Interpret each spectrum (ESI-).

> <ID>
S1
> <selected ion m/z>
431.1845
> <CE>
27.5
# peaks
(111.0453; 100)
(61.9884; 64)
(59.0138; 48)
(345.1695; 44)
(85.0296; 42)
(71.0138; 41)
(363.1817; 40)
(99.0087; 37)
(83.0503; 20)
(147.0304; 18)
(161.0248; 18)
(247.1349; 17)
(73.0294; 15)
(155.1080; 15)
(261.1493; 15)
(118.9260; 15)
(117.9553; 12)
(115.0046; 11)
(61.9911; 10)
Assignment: By mass alone: 155.1080 C9H15O2-, 147.0304 C5H7O5-, 111.0453 C6H7O2-, 99.0087 C4H3O3-, 85.0296 C4H5O2-, 83.0503 C5H7O-, 73.0294 C3H5O2-, 71.0138 C3H3O2-, 59.0138 C2H3O2-.

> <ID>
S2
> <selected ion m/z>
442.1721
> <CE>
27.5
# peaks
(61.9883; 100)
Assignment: Tentative composition C20H28NO10-. (p = 0.52).

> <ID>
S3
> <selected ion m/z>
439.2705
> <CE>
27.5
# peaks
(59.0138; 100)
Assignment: Tentative composition C24H39O7-. (p = 0.82).
Fragment ions: m/z 59.0138 C2H3O2-

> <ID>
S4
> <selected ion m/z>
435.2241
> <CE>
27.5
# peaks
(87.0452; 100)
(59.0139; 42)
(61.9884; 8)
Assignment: Likely formula C20H36O10 ([M-H]-, ion C20H35O10-). (p = 0.90).
Fragment ions: m/z 59.0139 C2H3O2-; m/z 87.0452 C4H7O2-

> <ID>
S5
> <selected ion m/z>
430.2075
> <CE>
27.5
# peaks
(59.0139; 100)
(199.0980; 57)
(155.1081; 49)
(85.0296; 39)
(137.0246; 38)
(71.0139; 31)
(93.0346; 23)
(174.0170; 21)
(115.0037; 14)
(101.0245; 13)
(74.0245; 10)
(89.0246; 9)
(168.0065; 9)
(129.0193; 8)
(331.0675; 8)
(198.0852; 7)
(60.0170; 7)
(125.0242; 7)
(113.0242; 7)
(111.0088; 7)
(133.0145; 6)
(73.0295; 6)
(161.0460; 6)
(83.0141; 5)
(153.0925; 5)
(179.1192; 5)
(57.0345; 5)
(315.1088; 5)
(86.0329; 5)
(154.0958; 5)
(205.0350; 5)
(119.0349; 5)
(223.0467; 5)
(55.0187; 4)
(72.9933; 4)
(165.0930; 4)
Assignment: Formula candidates: C20H32NO9- (score 0.60, explains 91%). Top candidate: [M-H]- of C20H33NO9. Assuming C20H32NO9-: fragments: 315.1088 C14H19O8-, 223.0467 C7H11O8-, 205.0350 C7H9O7-, 199.0980 C10H15O4-, 165.0930 C10H13O2-, 161.0460 C6H9O5-, 155.1081 C9H15O2-, 153.0925 C9H13O2-, 137.0246 C7H5O3-, 133.0145 C4H5O5-, 129.0193 C5H5O4-, 125.0242 C6H5O3-, 119.0349 C4H7O4-, 115.0037 C4H3O4-, 113.0242 C5H5O3-, 111.0088 C5H3O3-, 101.0245 C4H5O3-, 93.0346 C6H5O-, 89.0246 C3H5O3-, 85.0296 C4H5O2-, 83.0141 C4H3O2-, 74.0245 C2H4NO2-, 73.0295 C3H5O2-, 72.9933 C2HO3-, 71.0139 C3H3O2-, 59.0139 C2H3O2-, 57.0345 C3H5O-, 55.0187 C3H3O-.

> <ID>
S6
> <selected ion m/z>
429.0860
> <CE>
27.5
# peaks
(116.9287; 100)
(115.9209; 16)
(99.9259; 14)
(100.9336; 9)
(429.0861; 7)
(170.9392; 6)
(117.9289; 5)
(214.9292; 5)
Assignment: Likely inorganic or metal-containing ion. (p = 0.80).

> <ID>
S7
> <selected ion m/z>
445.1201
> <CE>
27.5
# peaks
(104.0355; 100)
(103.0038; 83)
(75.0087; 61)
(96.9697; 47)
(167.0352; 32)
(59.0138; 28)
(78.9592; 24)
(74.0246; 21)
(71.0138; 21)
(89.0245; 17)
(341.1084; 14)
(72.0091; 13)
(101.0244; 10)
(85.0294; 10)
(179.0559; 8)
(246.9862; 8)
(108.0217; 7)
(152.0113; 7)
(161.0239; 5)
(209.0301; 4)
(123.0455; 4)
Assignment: By mass alone: 104.0355 C3H6NO3-, 103.0038 C3H3O4-, 101.0244 C4H5O3-, 89.0245 C3H5O3-, 85.0294 C4H5O2-, 75.0087 C2H3O3-, 74.0246 C2H4NO2-, 72.0091 C2H2NO2-, 71.0138 C3H3O2-, 59.0138 C2H3O2-. Commonly read as 89.0245 (lactate), 74.0246 (glycinate), though other structures fit.

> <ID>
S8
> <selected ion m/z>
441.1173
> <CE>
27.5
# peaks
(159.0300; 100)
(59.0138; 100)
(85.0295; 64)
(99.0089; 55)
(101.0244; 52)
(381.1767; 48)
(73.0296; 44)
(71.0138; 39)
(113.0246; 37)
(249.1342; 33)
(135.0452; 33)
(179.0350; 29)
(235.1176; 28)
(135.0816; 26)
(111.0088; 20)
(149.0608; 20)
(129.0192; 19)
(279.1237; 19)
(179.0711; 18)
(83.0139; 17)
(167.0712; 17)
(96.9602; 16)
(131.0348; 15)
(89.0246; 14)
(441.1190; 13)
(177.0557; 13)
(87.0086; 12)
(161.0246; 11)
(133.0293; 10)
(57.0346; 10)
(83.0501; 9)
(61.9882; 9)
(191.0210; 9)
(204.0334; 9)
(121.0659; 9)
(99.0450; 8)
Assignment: Formula candidates: C16H26O12P- (score 0.85, explains 90%). Assuming C16H26O12P-: assigned ions: 279.1237 C15H19O5-, 249.1342 C11H21O6-, 191.0210 C6H7O7-, 179.0711 C10H11O3-, 179.0350 C9H7O4-, 177.0557 C10H9O3-, 167.0712 C9H11O3-, 161.0246 C9H5O3-, 159.0300 C6H7O5-, 149.0608 C9H9O2-, 135.0816 C9H11O-, 135.0452 C8H7O2-, 133.0293 C8H5O2-, 131.0348 C5H7O4-, 129.0192 C5H5O4-, 121.0659 C8H9O-, 113.0246 C5H5O3-, 111.0088 C5H3O3-, 101.0244 C4H5O3-, 99.0450 C5H7O2-, 99.0089 C4H3O3-, 89.0246 C3H5O3-, 87.0086 C3H3O3-, 85.0295 C4H5O2-, 83.0501 C5H7O-, 83.0139 C4H3O2-, 73.0296 C3H5O2-, 71.0138 C3H3O2-, 59.0138 C2H3O2-, 57.0346 C3H5O-.

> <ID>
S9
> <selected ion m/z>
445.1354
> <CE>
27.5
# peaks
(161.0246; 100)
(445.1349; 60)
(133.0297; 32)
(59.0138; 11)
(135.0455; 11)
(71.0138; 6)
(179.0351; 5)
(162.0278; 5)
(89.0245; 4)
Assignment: [M-H]- of C19H26O12; a weak lead is O=C(C=Cc1ccc(O)c(O)c1)OCC1OC(OCC(O)C(O)CO)C(O)C(O)C1O or something close to it. (p = 0.51).
Fragment ions: m/z 59.0138 C2H3O2-; m/z 71.0138 C3H3O2-; m/z 89.0245 C3H5O3-; m/z 133.0297 C8H5O2-; m/z 135.0455 C8H7O2-; m/z 161.0246 C9H5O3-; m/z 179.0351 C9H7O4-; m/z 445.1349 C19H25O12- precursor
Structure candidates for C19H26O12 [M-H]-, most likely first: O=C(C=Cc1ccc(O)c(O)c1)OCC1OC(OCC(O)C(O)CO)C(O)C(O)C1O: 0.14; O=C(C=Cc1ccc(O)c(O)c1)OC1C(O)C(CO)OC(OCC(O)C(O)CO)C1O (in silico): 0.03; O=C(C=Cc1ccc(O)c(O)c1)OCC(O)C(O)COC1OC(CO)C(O)C(O)C1O (in silico): 0.03; something else: 0.80

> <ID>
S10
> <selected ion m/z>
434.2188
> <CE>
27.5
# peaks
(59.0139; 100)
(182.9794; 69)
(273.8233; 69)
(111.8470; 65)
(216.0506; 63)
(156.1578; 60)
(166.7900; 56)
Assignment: Tentative composition C23H32NO7-. Some main peaks are unassigned, so the spectrum may be mixed.

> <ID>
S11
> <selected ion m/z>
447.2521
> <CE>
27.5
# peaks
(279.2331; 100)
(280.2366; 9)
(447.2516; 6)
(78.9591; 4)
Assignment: [M-H]- of C22H41O7P; a weak lead is CCCCCC=CCC=CCCCCCCCC(=O)OCC(O)COP(=O)(O)OC or something close to it. Likely class: Glycerophospholipids. (p = 0.56).
Fragment ions: m/z 78.9591 O3P-; m/z 279.2331 C18H31O2-; m/z 447.2516 C22H40O7P- precursor
Structure candidates for C22H41O7P [M-H]-, most likely first: CCCCCC=CCC=CCCCCCCCC(=O)OCC(O)COP(=O)(O)OC: 0.56; CCCCCC=CCC=CCCCCCCCC(=O)OC(CO)COP(=O)(O)OC (in silico): 0.06; something else: 0.38

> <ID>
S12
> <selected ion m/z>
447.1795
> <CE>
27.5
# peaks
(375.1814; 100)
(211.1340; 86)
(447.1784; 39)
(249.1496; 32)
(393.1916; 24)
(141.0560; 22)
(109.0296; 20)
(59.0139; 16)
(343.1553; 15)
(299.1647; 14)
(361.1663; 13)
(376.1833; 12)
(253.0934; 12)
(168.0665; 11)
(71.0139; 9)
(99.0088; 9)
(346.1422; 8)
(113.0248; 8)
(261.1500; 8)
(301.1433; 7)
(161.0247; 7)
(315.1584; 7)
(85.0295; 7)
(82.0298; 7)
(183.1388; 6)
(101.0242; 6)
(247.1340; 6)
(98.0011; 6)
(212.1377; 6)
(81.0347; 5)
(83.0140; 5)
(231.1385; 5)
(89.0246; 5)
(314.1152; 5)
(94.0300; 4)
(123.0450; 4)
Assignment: Likely formula C21H32O8 ([M+Cl]-, ion C21H32ClO8-). (p = 0.83).
Fragment ions: m/z 59.0139 C2H3O2-; m/z 71.0139 C3H3O2-; m/z 81.0347 C5H5O-; m/z 83.0140 C4H3O2-; m/z 85.0295 C4H5O2-; m/z 89.0246 C3H5O3-; m/z 99.0088 C4H3O3-; m/z 101.0242 C4H5O3-; m/z 109.0296 C6H5O2-; m/z 113.0248 C5H5O3-; m/z 123.0450 C7H7O2-; m/z 141.0560 C7H9O3-; m/z 161.0247 C9H5O3-; m/z 183.1388 C11H19O2-; m/z 211.1340 C12H19O3-; m/z 231.1385 C15H19O2-; m/z 247.1340 C15H19O3-; m/z 249.1496 C15H21O3-; m/z 253.0934 C9H17O8-; m/z 261.1500 C16H21O3-; m/z 301.1433 C12H26ClO6-; m/z 315.1584 C13H28ClO6-; m/z 343.1553 C20H23O5-; m/z 361.1663 C20H25O6-; m/z 375.1814 C21H27O6-; m/z 393.1916 C21H29O7-; m/z 447.1784 C21H32ClO8- precursor

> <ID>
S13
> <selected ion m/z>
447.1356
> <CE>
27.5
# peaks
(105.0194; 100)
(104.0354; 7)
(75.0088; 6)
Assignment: Formula candidates: C28H19N2O4- (score 0.33, explains 89%). By mass alone: 105.0194 C3H5O4-, 104.0354 C3H6NO3-, 75.0088 C2H3O3-.

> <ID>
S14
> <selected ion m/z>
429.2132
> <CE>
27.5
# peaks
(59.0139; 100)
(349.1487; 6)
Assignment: Tentative composition C21H33O9-. (p = 0.52).
Fragment ions: m/z 59.0139 C2H3O2-

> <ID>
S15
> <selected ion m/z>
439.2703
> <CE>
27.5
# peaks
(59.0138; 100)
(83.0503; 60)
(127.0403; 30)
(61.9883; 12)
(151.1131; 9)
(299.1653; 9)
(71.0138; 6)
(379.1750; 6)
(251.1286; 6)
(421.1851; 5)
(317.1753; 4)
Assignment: By mass alone: 151.1131 C10H15O-, 127.0403 C6H7O3-, 83.0503 C5H7O-, 71.0138 C3H3O2-, 59.0138 C2H3O2-.

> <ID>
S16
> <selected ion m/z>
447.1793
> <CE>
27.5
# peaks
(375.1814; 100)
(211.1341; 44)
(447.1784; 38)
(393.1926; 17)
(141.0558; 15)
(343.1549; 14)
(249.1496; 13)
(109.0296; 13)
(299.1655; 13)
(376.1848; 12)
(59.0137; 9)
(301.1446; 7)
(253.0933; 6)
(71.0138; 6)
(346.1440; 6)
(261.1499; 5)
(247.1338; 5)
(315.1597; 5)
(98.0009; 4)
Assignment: Likely formula C21H32O8 ([M+Cl]-, ion C21H32ClO8-). (p = 0.83).
Fragment ions: m/z 59.0137 C2H3O2-; m/z 71.0138 C3H3O2-; m/z 109.0296 C6H5O2-; m/z 141.0558 C7H9O3-; m/z 211.1341 C12H19O3-; m/z 247.1338 C15H19O3-; m/z 249.1496 C15H21O3-; m/z 253.0933 C9H17O8-; m/z 261.1499 C16H21O3-; m/z 299.1655 C19H23O3-; m/z 301.1446 C18H21O4-; m/z 315.1597 C19H23O4-; m/z 343.1549 C20H23O5-; m/z 375.1814 C21H27O6-; m/z 393.1926 C21H29O7-; m/z 447.1784 C21H32ClO8- precursor

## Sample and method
Species named by the depositors: Leonurus japonicus
Instrument: Q Exactive
Dataset: Reference metabolome of Leonurus japonicus, several tissues, redundant spectra removed
